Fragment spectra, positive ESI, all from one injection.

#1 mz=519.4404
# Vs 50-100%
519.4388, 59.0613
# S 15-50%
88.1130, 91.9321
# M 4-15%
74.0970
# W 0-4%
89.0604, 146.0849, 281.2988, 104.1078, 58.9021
The ion is C31H60NaO4+. This ion alone may not settle the call. Much of the strong signal is not assigned to this ion. RT = 7.7 min

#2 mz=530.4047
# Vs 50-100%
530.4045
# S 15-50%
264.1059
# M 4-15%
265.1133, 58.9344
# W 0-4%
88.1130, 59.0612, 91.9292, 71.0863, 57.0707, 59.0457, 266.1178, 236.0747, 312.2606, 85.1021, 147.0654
By mass alone: 88.1130 C5H14N+, 71.0863 C5H11+, 59.0612 C2H7N2+, 57.0707 C4H9+. RT = 7.7 min

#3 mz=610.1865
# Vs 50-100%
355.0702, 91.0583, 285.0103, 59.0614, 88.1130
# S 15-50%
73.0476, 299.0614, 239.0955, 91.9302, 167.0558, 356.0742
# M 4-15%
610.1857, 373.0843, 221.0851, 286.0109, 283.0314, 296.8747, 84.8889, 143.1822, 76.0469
Likely siloxane background ion. RT = 7.7 min

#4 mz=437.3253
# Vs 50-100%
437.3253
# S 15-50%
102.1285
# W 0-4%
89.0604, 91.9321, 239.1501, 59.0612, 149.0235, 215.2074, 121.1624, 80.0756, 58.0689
By mass alone: 102.1285 C6H16N+, 89.0604 C4H9O2+, 59.0612 C2H7N2+. RT = 7.8 min

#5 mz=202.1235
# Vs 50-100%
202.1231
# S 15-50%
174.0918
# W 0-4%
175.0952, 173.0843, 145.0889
[M+H]+ of C13H15NO; best candidate, uncertain: 6-ethoxy-2,4-dimethylquinoline, CCOc1ccc2nc(C)cc(C)c2c1. Class: Quinolines and derivatives. RT = 7.8 min.
Peak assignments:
174.0918: C11H12NO+ loss of C2H4
202.1231: C13H16NO+ (precursor)
Possible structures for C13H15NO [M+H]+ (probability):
6-ethoxy-2,4-dimethylquinoline, CCOc1ccc2nc(C)cc(C)c2c1 (0.67)
something else (0.33)

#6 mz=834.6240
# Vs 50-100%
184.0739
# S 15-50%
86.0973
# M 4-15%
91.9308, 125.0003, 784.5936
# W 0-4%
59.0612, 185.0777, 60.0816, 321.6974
Tentatively the lipid PC 37:1;O2 (C45H88NO10P, [M+H]+). RT = 7.8 min.
Peak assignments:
86.0973: C5H12N+
125.0003: C2H6O4P+
184.0739: C5H15NO4P+

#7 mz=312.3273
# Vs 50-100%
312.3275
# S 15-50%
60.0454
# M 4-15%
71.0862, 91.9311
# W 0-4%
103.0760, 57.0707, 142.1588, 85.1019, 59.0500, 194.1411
[M+H]+ of C20H41NO; a weak lead is N-octadecylacetamide, CCCCCCCCCCCCCCCCCCNC(C)=O or something close to it. RT = 7.8 min.
Peak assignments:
57.0707: C4H9+
59.0500: C3H7O+
60.0454: C2H6NO+
71.0862: C5H11+
85.1019: C6H13+
142.1588: C9H20N+ loss of C11H22O
312.3275: C20H42NO+ (precursor)
Possible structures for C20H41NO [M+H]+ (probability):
N-octadecylacetamide, CCCCCCCCCCCCCCCCCCNC(C)=O (0.40)
something else (0.60)

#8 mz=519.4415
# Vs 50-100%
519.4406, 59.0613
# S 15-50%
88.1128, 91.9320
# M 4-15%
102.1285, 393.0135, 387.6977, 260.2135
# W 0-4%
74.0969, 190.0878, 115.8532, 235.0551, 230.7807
The ion is C31H60NaO4+. This ion alone may not settle the call. Much of the strong signal is not assigned to this ion. RT = 7.9 min

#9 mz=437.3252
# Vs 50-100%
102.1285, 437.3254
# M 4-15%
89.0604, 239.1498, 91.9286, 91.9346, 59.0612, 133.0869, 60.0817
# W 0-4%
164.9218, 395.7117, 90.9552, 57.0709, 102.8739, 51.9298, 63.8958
Tentative composition C26H45O5+. This ion alone may not settle the call. Much of the strong signal is not assigned to this ion. RT = 7.9 min

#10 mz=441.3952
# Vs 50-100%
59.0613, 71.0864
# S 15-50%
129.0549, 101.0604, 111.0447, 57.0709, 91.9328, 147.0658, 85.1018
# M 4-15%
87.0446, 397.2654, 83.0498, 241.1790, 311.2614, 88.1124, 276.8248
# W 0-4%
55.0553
Ion C27H53O4+, likely [M+H]+ of C27H52O4; structure open. Class: Fatty Acyls. RT = 8.0 min.
Peak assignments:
57.0709: C4H9+
71.0864: C5H11+
83.0498: C5H7O+
85.1018: C6H13+
87.0446: C4H7O2+
101.0604: C5H9O2+
111.0447: C6H7O2+
129.0549: C6H9O3+
147.0658: C6H11O4+
311.2614: C19H35O3+ loss of C8H18O
Possible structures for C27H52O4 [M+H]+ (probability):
CCCCCCCCCCCCCOC(=O)CCCCC(=O)OCCCCCCCC (in silico) (0.14)
something else (0.86)

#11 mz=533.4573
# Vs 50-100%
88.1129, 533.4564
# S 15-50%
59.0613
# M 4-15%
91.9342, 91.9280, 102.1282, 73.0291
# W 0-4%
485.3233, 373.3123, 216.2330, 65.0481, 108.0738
The ion is C32H62NaO4+. This ion alone may not settle the call. Much of the strong signal is not assigned to this ion. RT = 8.0 min

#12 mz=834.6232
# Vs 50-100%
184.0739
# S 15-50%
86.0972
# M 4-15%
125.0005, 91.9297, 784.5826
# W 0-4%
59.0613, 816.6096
Tentatively the lipid PC 37:1;O2 (C45H88NO10P, [M+H]+). RT = 8.0 min.
Peak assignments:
86.0972: C5H12N+
125.0005: C2H6O4P+
184.0739: C5H15NO4P+

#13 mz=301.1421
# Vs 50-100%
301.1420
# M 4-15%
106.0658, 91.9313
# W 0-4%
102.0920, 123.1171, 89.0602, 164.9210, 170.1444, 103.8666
By mass alone: 106.0658 C7H8N+, 89.0602 C4H9O2+. Possible markers: 89.0602 (polyethylene glycol unit). RT = 8.0 min

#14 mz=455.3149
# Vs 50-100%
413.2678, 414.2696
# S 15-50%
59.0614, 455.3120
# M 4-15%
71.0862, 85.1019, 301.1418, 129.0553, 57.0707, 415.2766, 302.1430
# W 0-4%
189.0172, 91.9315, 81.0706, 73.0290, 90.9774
Tentative composition C27H44NaO4+. RT = 8.0 min.
Peak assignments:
57.0707: C4H9+
71.0862: C5H11+
85.1019: C6H13+
129.0553: C6H9O3+
301.1418: C16H22NaO4+ loss of C11H22
413.2678: C24H38NaO4+ loss of C3H6
455.3120: C27H44NaO4+ (precursor)
Possible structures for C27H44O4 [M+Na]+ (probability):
1-O-hexadecyl 2-O-propan-2-yl benzene-1,2-dicarboxylate, CCCCCCCCCCCCCCCCOC(=O)c1ccccc1C(=O)OC(C)C (0.29)
something else (0.71)

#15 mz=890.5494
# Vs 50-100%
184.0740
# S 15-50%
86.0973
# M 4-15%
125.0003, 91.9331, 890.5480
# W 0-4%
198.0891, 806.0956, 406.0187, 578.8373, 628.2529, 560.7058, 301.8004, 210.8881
Tentative composition C47H82NNaO11P+. This ion alone may not settle the call. RT = 8.0 min.
Peak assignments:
86.0973: C5H12N+
890.5480: C47H82NNaO11P+ (precursor)

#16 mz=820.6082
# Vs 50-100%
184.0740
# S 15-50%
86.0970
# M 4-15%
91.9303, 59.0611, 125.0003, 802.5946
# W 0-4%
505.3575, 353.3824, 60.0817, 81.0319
By mass alone: 86.0970 C5H12N+, 59.0611 C2H7N2+. RT = 8.0 min

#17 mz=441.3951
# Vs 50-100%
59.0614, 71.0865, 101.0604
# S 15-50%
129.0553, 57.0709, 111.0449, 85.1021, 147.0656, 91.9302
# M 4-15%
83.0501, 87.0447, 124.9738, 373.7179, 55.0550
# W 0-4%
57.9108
Ion C27H53O4+, likely [M+H]+ of C27H52O4; structure open. RT = 8.1 min.
Peak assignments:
55.0550: C4H7+
57.0709: C4H9+
71.0865: C5H11+
83.0501: C5H7O+
85.1021: C6H13+
87.0447: C4H7O2+
101.0604: C5H9O2+
111.0449: C6H7O2+
129.0553: C6H9O3+
147.0656: C6H11O4+
Possible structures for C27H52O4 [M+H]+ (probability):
CCCCCCCCCCCCCOC(=O)CCCCC(=O)OCCCCCCCC (in silico) (0.14)
something else (0.86)

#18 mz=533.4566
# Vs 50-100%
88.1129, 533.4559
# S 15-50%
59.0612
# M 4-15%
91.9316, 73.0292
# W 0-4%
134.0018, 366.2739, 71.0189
The ion is C32H62NaO4+. This ion alone may not settle the call. Much of the strong signal is not assigned to this ion. RT = 8.1 min

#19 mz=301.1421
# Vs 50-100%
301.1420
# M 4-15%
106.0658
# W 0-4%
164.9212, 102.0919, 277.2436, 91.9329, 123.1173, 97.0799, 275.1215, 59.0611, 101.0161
By mass alone: 106.0658 C7H8N+, 59.0611 C2H7N2+. RT = 8.2 min

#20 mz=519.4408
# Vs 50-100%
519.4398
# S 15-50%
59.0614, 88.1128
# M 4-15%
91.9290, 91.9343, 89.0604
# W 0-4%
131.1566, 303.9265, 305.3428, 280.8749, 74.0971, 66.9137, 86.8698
The ion is C31H60NaO4+. This ion alone may not settle the call. RT = 8.2 min

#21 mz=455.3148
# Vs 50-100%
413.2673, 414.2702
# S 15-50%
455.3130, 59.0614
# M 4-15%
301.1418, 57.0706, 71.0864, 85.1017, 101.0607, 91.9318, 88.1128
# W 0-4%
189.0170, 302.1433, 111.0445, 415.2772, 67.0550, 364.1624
Tentative composition C27H44NaO4+. RT = 8.2 min.
Peak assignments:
57.0706: C4H9+
71.0864: C5H11+
85.1017: C6H13+
101.0607: C5H9O2+
301.1418: C16H22NaO4+ loss of C11H22
413.2673: C24H38NaO4+ loss of C3H6
455.3130: C27H44NaO4+ (precursor)
Possible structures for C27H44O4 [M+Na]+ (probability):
1-O-hexadecyl 2-O-propan-2-yl benzene-1,2-dicarboxylate, CCCCCCCCCCCCCCCCOC(=O)c1ccccc1C(=O)OC(C)C (0.29)
something else (0.71)

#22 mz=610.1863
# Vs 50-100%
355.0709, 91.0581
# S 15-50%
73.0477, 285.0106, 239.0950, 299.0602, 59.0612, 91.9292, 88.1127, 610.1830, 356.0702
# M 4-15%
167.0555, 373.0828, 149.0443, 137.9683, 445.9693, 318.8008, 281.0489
Likely siloxane background ion. RT = 8.2 min

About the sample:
Sample origin: Homo sapiens
MS platform: Q-Exactive
Preparation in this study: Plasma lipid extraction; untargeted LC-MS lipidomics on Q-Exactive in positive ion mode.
Method: positive mode LC-MS, Q-Exactive
Clinical group: normal control
Material: plasma
Dataset: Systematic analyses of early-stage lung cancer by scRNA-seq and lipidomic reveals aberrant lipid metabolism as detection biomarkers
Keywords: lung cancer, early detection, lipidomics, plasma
